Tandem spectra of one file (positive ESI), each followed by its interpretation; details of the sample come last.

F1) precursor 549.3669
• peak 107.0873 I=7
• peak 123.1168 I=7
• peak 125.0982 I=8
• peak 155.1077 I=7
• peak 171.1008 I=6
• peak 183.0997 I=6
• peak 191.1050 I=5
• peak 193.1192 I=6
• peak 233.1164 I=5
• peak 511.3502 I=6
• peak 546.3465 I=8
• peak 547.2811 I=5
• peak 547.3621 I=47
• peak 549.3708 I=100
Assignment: Small ions: 155.1077 C9H15O2+, 123.1168 C9H15+. It comes off at 5.5 min.

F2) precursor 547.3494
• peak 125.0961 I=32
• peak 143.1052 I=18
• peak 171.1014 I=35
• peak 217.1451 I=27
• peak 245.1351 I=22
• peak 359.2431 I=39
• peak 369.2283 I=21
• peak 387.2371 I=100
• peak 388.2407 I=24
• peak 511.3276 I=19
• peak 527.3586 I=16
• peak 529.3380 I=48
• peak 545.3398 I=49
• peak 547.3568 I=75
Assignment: Neutral losses: H2O to 529.3380, 2 H2O to 511.3276. It comes off at 5.3 min.

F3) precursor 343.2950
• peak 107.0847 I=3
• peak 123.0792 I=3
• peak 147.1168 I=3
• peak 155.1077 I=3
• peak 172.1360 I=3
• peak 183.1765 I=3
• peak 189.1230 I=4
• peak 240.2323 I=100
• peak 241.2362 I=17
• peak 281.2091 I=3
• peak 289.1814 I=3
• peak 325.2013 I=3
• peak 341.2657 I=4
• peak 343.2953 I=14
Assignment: Ion formula C19H39N2O3+; adduct and structure open. Class: Carboxylic acids and derivatives. A better scan would help confirm this. Confidence 0.96. It comes off at 4.9 min.
Assigned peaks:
- m/z 343.2953 precursor
- m/z 240.2323 C15H30NO+ (C4H9NO2 lost)

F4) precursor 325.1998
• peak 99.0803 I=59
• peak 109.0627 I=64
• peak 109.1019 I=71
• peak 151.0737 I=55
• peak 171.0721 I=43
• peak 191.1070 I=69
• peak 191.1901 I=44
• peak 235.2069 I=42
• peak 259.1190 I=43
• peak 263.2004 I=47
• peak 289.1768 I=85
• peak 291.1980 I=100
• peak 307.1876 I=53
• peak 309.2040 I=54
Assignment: Best ion formula, uncertain: C18H29O5+. A better scan would help confirm this. Some main peaks are unassigned, so the spectrum may be mixed. It comes off at 5.1 min.

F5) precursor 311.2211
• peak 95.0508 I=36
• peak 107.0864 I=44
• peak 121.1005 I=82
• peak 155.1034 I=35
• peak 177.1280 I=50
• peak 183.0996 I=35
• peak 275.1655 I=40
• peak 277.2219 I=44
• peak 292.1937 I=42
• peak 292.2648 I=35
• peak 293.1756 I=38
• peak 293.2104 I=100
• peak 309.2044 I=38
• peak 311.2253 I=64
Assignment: Neutral losses: H2O to 293.2104. Tentative formulas, best first: C18H31O4+ 0.87. Under C18H31O4+: fragments: 293.2104 C18H29O3+, 177.1280 C12H17O+, 121.1005 C9H13+, 107.0864 C8H11+. It comes off at 5.3 min.

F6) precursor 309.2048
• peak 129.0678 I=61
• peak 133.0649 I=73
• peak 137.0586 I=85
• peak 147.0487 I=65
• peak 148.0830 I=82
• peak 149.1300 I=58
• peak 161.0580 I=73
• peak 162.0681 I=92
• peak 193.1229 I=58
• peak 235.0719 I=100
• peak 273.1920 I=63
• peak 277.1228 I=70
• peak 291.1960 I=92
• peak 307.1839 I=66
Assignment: Best ion formula, uncertain: C18H29O4+. A better scan would help confirm this. Some main peaks are unassigned, so the spectrum may be mixed. It comes off at 5.0 min.

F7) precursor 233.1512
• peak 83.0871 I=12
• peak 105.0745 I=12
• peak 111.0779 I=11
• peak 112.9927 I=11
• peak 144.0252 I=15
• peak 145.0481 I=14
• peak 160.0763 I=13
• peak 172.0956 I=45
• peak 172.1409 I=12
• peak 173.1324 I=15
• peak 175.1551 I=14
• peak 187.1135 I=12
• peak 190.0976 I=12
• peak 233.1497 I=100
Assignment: No confident match or formula. It comes off at 5.0 min.

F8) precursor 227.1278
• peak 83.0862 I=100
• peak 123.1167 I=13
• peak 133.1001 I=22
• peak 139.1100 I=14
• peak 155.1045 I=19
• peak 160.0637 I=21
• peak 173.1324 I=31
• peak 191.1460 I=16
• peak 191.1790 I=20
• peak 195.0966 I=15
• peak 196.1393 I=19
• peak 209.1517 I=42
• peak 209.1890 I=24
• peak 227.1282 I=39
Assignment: Ion formula C12H19O4+; adduct and structure open. Some main peaks are unassigned, so the spectrum may be mixed. It comes off at 5.5 min.

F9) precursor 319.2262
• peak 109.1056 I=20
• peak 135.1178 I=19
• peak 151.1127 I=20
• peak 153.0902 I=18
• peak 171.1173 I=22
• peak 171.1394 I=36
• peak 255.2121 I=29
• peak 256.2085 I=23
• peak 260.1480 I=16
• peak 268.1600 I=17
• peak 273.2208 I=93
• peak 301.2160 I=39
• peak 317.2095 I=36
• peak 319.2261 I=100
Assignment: Ion C20H31O3+, likely [M+H]+ of C20H30O3; structure open. It comes off at 5.1 min.

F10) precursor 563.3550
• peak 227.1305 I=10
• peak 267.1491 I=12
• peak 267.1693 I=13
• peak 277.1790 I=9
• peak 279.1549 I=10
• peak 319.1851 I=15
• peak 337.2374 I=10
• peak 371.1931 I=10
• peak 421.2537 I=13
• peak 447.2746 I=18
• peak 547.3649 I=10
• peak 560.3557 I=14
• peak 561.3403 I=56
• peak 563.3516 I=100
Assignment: Tentative formulas, best first: C27H51N2O10+ 0.15. It comes off at 5.4 min.

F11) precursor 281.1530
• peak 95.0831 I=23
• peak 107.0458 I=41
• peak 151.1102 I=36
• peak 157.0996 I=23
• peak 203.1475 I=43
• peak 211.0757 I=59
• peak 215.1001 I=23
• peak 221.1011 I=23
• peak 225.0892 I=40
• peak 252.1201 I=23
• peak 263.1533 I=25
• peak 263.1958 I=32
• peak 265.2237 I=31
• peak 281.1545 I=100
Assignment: Best ion formula, uncertain: C19H21O2+. A better scan would help confirm this. Some main peaks are unassigned, so the spectrum may be mixed. It comes off at 4.8 min.

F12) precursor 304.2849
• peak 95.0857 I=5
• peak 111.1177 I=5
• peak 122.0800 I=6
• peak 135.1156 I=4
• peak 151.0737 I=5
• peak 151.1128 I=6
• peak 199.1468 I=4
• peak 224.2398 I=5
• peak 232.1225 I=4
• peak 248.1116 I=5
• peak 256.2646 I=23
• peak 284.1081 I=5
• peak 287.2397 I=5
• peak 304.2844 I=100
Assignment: Best ion formula, uncertain: C17H38NO3+. It comes off at 5.2 min.

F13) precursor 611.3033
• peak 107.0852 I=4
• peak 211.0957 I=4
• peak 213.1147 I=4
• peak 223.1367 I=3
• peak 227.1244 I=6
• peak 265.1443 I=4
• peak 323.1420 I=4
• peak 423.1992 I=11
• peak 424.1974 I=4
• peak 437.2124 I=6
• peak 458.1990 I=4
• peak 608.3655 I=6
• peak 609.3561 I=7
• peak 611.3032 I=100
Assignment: Best ion formula, uncertain: C29H48NaO12+. Another ion of the same compound would help confirm this. It comes off at 5.3 min.

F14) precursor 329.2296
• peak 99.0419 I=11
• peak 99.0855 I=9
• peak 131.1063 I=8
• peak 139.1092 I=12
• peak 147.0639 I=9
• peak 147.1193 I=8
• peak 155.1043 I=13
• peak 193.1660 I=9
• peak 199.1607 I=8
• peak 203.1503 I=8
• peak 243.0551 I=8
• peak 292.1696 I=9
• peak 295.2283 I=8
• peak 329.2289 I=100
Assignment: Best ion formula, uncertain: C16H34NaO5+. Another ion of the same compound would help confirm this. It comes off at 5.4 min.

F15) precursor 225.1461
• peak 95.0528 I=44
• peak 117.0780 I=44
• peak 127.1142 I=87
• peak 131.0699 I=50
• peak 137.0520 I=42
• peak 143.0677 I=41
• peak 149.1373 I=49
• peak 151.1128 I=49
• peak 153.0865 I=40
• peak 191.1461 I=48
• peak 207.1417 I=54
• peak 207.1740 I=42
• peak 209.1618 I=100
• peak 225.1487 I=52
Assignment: Unknown. It comes off at 5.3 min.

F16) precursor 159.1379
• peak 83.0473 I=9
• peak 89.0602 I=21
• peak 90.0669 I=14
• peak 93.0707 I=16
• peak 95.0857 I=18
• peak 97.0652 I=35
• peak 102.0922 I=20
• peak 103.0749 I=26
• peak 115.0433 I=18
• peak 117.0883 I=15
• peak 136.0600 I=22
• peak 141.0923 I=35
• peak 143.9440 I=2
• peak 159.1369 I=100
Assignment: Best ion formula, uncertain: C9H19O2+. Confidence 0.68. It comes off at 5.4 min.
Possible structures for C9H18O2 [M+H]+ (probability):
- 4-ethyl-5-methylhexanoic acid, CCC(CCC(=O)O)C(C)C (0.11)
- Methyl n-octanoate, CCCCCCCC(=O)OC (0.07)
- 5,6-dimethylheptanoic acid, CC(C)C(C)CCCC(=O)O (0.07)
- 7-methyloctanoic acid, CC(C)CCCCCC(=O)O (0.05)
- something else (0.70)
Assigned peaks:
- m/z 159.1369 precursor
- m/z 103.0749 C5H11O2+ (C4H8 lost)
- m/z 97.0652 C6H9O+ (C3H10O lost)
- m/z 95.0857 C7H11+ (C2H8O2 lost)
- m/z 93.0707 C7H9+ (C2H10O2 lost)

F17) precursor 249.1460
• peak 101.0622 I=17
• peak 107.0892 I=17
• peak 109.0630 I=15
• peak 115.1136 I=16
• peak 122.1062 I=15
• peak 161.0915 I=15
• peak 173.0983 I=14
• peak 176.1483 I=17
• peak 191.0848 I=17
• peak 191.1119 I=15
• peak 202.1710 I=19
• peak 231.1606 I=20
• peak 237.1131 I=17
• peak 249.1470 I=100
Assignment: Best ion formula, uncertain: C13H22NaO3+. Some main peaks are unassigned, so the spectrum may be mixed. It comes off at 4.8 min.

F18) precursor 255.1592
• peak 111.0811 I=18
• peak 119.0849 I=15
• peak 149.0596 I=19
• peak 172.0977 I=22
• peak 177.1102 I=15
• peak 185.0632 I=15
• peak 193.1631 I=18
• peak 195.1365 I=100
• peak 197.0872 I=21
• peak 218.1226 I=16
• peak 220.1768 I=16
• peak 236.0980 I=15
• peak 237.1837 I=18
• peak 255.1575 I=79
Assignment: Best ion formula, uncertain: C14H23O4+. It comes off at 4.8 min.

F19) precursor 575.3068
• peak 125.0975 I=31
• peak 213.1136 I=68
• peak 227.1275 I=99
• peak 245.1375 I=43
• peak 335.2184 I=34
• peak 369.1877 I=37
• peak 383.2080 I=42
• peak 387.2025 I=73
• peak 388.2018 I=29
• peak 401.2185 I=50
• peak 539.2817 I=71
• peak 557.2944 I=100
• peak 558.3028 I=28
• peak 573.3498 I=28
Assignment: Best ion formula, uncertain: C28H47O12+. It comes off at 5.2 min.
Assigned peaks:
- m/z 558.3028 C28H46O11+•
- m/z 557.2944 C28H45O11+ (H2O lost)
- m/z 539.2817 C28H43O10+ (2 H2O lost)
- m/z 401.2185 C20H33O8+ (C8H14O4 lost)
- m/z 387.2025 C19H31O8+ (C9H16O4 lost)
- m/z 383.2080 C20H31O7+ (C8H16O5 lost)
- m/z 245.1375 C12H21O5+
- m/z 227.1275 C12H19O4+

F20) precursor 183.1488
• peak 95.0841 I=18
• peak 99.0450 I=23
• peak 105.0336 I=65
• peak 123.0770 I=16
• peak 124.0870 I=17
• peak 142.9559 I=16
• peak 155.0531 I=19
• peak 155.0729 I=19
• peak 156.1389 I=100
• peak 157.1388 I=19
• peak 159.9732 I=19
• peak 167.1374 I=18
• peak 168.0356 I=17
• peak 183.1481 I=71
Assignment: Best ion formula, uncertain: C10H19N2O+. A better scan would help confirm this. Some main peaks are unassigned, so the spectrum may be mixed. It comes off at 5.5 min.

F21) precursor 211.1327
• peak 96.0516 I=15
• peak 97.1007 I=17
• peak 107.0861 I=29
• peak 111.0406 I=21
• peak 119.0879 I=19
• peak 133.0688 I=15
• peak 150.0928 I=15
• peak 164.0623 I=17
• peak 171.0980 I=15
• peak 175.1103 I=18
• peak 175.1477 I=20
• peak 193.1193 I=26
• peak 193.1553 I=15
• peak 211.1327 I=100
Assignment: Ion formula C12H19O3+; adduct and structure open. Some main peaks are unassigned, so the spectrum may be mixed. It comes off at 4.8 min.

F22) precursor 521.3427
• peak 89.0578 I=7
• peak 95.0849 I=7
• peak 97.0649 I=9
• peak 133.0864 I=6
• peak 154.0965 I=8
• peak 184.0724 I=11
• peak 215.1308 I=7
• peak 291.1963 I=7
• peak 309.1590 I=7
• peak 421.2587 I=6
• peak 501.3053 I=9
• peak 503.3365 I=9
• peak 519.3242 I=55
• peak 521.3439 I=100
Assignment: Small ions: 133.0864 C6H13O3+, 95.0849 C7H11+. It comes off at 4.8 min.

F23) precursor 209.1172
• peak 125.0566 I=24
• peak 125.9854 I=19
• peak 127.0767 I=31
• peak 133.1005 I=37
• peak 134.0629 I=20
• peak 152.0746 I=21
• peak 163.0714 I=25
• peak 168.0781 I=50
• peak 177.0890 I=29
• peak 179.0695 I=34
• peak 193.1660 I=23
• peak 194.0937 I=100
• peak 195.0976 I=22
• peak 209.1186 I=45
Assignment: Ion formula C12H17O3+; adduct and structure open. It comes off at 5.1 min.

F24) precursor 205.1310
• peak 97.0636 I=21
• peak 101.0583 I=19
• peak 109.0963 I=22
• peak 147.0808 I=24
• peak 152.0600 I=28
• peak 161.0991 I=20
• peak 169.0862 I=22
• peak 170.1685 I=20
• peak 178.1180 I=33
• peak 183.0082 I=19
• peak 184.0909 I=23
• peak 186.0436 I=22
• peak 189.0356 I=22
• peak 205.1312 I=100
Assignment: Best ion formula, uncertain: C10H18N2NaO+. Another ion of the same compound would help confirm this. Some main peaks are unassigned, so the spectrum may be mixed. It comes off at 5.1 min.

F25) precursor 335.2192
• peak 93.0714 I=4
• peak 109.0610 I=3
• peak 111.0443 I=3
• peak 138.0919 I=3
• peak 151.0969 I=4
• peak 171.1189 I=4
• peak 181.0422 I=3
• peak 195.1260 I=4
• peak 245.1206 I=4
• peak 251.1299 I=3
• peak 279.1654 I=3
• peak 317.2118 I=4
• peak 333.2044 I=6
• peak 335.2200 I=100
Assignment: Best ion formula, uncertain: C18H32NaO4+. It comes off at 5.0 min.

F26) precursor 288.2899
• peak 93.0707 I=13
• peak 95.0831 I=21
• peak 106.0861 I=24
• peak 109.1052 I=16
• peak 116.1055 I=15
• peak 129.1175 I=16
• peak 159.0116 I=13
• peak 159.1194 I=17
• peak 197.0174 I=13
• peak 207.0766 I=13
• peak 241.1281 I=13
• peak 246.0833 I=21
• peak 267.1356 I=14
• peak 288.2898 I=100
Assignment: Best ion formula, uncertain: C17H38NO2+. Some main peaks are unassigned, so the spectrum may be mixed. It comes off at 4.9 min.

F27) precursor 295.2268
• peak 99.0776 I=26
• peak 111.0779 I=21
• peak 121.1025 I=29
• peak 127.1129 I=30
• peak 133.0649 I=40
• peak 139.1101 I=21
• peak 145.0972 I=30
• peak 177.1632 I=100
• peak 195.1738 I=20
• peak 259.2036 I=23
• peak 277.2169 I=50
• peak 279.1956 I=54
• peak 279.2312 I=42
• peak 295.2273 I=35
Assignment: Ion C18H31O3+, likely [M+H]+ of C18H30O3; structure open. It comes off at 5.2 min.

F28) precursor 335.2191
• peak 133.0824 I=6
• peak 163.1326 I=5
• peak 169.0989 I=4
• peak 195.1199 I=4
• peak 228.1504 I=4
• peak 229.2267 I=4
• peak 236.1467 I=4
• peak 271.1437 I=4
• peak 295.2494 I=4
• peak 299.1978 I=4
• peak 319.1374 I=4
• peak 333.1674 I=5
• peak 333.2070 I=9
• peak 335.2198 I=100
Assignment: Best ion formula, uncertain: C18H32NaO4+. A better scan would help confirm this. It comes off at 5.6 min.

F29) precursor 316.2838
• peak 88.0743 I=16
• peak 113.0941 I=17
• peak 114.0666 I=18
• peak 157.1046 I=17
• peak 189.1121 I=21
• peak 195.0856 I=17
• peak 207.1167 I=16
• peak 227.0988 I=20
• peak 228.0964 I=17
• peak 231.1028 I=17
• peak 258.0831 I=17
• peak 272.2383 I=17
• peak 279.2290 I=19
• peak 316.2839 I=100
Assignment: Best ion formula, uncertain: C18H38NO3+. A better scan would help confirm this. Some main peaks are unassigned, so the spectrum may be mixed. It comes off at 5.3 min.

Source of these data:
Listed for the study as a whole: Homo sapiens, environmental samples
Mass spectrometer: maXis
Study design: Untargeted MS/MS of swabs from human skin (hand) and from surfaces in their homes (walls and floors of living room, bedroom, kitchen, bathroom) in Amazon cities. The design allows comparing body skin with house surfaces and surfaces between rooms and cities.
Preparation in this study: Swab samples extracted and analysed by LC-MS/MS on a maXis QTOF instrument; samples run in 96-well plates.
Material: house wall surface
Data set: Amazon skin and environmental samples
